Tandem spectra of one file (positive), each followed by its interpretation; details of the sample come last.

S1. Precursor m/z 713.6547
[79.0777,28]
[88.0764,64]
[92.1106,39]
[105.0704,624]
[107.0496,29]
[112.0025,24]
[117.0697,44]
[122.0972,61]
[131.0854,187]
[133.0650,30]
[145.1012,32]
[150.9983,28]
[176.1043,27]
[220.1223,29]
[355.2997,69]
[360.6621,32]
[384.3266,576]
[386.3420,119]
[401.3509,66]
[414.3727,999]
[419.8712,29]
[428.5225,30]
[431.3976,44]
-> Small ions: 122.0972 C8H12N+, 105.0704 C8H9+, 88.0764 C4H10NO+. Eluted at 2061 s.

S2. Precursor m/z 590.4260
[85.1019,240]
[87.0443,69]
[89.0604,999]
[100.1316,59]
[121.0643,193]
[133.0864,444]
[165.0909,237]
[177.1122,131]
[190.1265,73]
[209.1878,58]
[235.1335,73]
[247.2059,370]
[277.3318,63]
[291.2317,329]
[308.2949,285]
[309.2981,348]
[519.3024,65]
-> [M+NH4]+ of C31H56O9; a weak lead is CCCCCCCCCc1ccc(OCCOCCOCCOCCOCCOCCOCCOCCO)cc1 or something close to it. Class: Phenol ethers. Eluted at 2062 s.
Fragment ions: 247.2059 = C17H27O+; 235.1335 = C14H19O3+; 165.0909 = C10H13O2+; 121.0643 = C8H9O+; 87.0443 = C4H7O2+; 85.1019 = C6H13+
Ranked candidates for C31H56O9 [M+NH4]+: 37% CCCCCCCCCc1ccc(OCCOCCOCCOCCOCCOCCOCCOCCO)cc1; 63% other

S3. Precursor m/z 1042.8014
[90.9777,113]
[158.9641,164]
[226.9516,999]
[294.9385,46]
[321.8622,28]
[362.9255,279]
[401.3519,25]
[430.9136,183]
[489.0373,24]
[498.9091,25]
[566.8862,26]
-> Probably not a sample metabolite as such: salt cluster ion, C15H11O26F6Na14+. Eluted at 2063 s.

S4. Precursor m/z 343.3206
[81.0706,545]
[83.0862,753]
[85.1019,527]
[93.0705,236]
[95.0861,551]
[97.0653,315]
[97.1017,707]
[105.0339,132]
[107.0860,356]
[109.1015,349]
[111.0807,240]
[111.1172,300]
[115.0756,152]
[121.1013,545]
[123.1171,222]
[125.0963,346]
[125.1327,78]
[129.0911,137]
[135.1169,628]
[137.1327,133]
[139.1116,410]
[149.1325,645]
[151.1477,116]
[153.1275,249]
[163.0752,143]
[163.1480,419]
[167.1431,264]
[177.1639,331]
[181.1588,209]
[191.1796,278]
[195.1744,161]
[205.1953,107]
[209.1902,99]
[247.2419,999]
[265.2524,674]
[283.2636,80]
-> Likely formula C21H42O3 ([M+H]+, ion C21H43O3+). Class: Fatty Acyls. Eluted at 2063 s.
Fragment ions: 283.2636 = C18H35O2+; 181.1588 = C12H21O+; 177.1639 = C13H21+; 167.1431 = C11H19O+; 163.1480 = C12H19+; 153.1275 = C10H17O+; 151.1477 = C11H19+; 149.1325 = C11H17+; 139.1116 = C9H15O+; 137.1327 = C10H17+; 135.1169 = C10H15+; 129.0911 = C7H13O2+; 125.1327 = C9H17+; 125.0963 = C8H13O+; 123.1171 = C9H15+; 121.1013 = C9H13+; 115.0756 = C6H11O2+; 111.1172 = C8H15+; 111.0807 = C7H11O+; 109.1015 = C8H13+; 107.0860 = C8H11+; 97.1017 = C7H13+; 97.0653 = C6H9O+; 95.0861 = C7H11+; 93.0705 = C7H9+; 85.1019 = C6H13+; 83.0862 = C6H11+; 81.0706 = C6H9+

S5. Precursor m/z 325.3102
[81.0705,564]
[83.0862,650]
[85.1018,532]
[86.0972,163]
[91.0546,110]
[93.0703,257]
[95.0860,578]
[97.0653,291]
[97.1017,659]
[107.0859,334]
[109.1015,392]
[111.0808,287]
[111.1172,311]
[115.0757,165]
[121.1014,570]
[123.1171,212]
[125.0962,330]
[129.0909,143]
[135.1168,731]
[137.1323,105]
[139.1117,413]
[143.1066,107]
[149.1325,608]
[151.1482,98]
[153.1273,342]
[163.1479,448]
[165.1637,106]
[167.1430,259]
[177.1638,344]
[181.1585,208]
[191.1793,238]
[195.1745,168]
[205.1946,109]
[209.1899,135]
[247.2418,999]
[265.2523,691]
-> Small ions: 151.1482 C11H19+, 125.0962 C8H13O+, 123.1171 C9H15+, 121.1014 C9H13+, 115.0757 C6H11O2+, 111.1172 C8H15+, 111.0808 C7H11O+, 109.1015 C8H13+, 107.0859 C8H11+, 97.1017 C7H13+, 97.0653 C6H9O+, 95.0860 C7H11+, 93.0703 C7H9+, 91.0546 C7H7+, 86.0972 C5H12N+, 85.1018 C6H13+, 83.0862 C6H11+, 81.0705 C6H9+. Often a marker: 86.0972 (leucine or isoleucine immonium); isomers are possible. Eluted at 2064 s.

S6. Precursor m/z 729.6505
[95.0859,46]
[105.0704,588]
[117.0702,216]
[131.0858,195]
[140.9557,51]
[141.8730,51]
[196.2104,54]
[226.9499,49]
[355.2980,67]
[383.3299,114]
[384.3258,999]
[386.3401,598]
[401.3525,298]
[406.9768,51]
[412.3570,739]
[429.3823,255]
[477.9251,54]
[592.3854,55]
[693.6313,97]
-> Tentative formulas, best first: C46H85N2O4+ (score 0.62, explains 73%). If right, neutral C46H84N2O4, [M+H]+. If C46H85N2O4+: peaks explained: 693.6313 C46H81N2O2+, 131.0858 C10H11+, 117.0702 C9H9+, 105.0704 C8H9+, 95.0859 C7H11+. Eluted at 2065 s.

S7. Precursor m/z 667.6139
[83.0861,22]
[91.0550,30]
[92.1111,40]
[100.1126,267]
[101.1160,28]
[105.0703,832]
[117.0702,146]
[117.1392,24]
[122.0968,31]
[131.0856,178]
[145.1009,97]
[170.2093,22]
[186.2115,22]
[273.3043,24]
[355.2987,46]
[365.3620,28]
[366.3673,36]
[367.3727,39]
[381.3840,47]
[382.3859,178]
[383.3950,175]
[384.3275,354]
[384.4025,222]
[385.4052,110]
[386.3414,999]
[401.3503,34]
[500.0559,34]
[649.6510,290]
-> Tentative composition C44H79N2O2+. This ion alone may not settle the call. Eluted at 2069 s.
Fragment ions: 384.3275 = C26H42NO+; 145.1009 = C11H13+; 131.0856 = C10H11+; 117.0702 = C9H9+; 105.0703 = C8H9+; 100.1126 = C6H14N+

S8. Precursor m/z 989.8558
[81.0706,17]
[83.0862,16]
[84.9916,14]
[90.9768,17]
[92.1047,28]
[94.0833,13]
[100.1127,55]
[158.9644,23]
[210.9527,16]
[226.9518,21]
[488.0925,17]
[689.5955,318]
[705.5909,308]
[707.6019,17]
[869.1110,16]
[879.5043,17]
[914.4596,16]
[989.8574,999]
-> Small ions: 100.1127 C6H14N+, 83.0862 C6H11+, 81.0706 C6H9+. Eluted at 2070 s.

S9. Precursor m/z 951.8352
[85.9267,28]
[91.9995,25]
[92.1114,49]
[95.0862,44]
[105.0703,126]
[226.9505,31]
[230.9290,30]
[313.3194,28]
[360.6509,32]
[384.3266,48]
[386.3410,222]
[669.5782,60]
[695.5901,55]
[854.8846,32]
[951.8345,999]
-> Composition C60H112NaO6+; not identified further. This ion alone may not settle the call. Eluted at 2070 s.

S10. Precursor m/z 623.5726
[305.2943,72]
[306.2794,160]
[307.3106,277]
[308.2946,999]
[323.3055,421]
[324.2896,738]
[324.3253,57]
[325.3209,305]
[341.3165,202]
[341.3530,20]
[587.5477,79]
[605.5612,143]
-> Likely formula C38H74N2O4 ([M+H]+, ion C38H75N2O4+). Eluted at 2074 s.

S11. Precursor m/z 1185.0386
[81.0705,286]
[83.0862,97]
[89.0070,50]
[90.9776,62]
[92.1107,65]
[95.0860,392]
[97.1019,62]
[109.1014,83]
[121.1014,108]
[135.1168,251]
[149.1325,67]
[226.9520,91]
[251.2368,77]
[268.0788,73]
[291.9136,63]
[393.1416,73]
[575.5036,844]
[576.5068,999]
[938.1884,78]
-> Small ions: 149.1325 C11H17+, 135.1168 C10H15+, 121.1014 C9H13+, 109.1014 C8H13+, 97.1019 C7H13+, 95.0860 C7H11+, 83.0862 C6H11+, 81.0705 C6H9+. Eluted at 2074 s.

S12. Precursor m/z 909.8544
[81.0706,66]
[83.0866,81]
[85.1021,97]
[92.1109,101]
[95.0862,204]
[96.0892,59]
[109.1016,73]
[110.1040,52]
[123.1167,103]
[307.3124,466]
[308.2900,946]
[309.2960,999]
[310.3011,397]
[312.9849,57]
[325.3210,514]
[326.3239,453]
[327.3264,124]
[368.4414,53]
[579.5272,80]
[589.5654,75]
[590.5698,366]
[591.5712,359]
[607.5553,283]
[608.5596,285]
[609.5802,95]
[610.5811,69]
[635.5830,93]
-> Small ions: 109.1016 C8H13+, 95.0862 C7H11+, 81.0706 C6H9+. Eluted at 2076 s.

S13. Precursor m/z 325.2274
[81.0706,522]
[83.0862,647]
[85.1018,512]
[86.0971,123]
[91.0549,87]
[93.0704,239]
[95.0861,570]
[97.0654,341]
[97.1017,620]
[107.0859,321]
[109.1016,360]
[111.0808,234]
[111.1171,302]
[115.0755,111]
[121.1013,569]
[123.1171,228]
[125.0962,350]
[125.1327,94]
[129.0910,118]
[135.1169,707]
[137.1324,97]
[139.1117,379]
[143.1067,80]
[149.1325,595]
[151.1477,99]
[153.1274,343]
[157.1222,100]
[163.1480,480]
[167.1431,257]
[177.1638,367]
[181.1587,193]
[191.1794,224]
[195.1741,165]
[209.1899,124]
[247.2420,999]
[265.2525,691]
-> Composition C21H29N2O+; not identified further. Eluted at 2076 s.
Fragment ions: 209.1899 = C14H25O+; 195.1741 = C13H23O+; 191.1794 = C14H23+; 181.1587 = C12H21O+; 177.1638 = C13H21+; 167.1431 = C11H19O+; 163.1480 = C12H19+; 153.1274 = C10H17O+; 151.1477 = C11H19+; 149.1325 = C11H17+; 139.1117 = C9H15O+; 137.1324 = C10H17+; 135.1169 = C10H15+; 125.1327 = C9H17+; 125.0962 = C8H13O+; 123.1171 = C9H15+; 121.1013 = C9H13+; 111.1171 = C8H15+; 111.0808 = C7H11O+; 109.1016 = C8H13+; 107.0859 = C8H11+; 97.1017 = C7H13+; 97.0654 = C6H9O+; 95.0861 = C7H11+; 93.0704 = C7H9+; 91.0549 = C7H7+; 86.0971 = C5H12N+; 85.1018 = C6H13+; 83.0862 = C6H11+; 81.0706 = C6H9+

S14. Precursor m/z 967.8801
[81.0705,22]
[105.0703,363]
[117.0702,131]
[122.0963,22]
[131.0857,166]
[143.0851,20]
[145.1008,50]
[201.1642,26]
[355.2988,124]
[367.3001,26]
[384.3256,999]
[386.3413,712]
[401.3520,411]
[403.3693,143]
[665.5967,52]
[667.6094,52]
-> Small ions: 131.0857 C10H11+, 117.0702 C9H9+, 105.0703 C8H9+. Eluted at 2079 s.

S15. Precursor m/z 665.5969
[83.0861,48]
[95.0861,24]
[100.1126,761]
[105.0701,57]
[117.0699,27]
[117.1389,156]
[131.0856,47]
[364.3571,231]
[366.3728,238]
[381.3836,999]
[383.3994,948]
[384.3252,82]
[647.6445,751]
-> Small ions: 117.1389 C6H17N2+, 105.0701 C8H9+, 100.1126 C6H14N+. Eluted at 2079 s.

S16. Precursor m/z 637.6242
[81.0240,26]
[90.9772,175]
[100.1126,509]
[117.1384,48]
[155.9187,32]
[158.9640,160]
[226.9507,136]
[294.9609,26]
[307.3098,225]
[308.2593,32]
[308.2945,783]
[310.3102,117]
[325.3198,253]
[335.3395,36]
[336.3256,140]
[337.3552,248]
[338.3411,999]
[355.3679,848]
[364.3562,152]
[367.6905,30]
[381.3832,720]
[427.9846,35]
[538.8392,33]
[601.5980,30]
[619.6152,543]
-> Mass differences fit H2O to 619.6152. Small ions: 100.1126 C6H14N+. Eluted at 2081 s.

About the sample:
Species: Homo sapiens
MS platform: Exactive (Thermo Scientific)
Material: hepatoma cells
Strain: HepG2
Extract: chloroform/methanol
Treatment: untreated control
Study: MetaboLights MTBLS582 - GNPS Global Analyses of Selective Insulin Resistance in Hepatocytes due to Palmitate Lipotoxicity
Keywords: Homo sapiens
Repository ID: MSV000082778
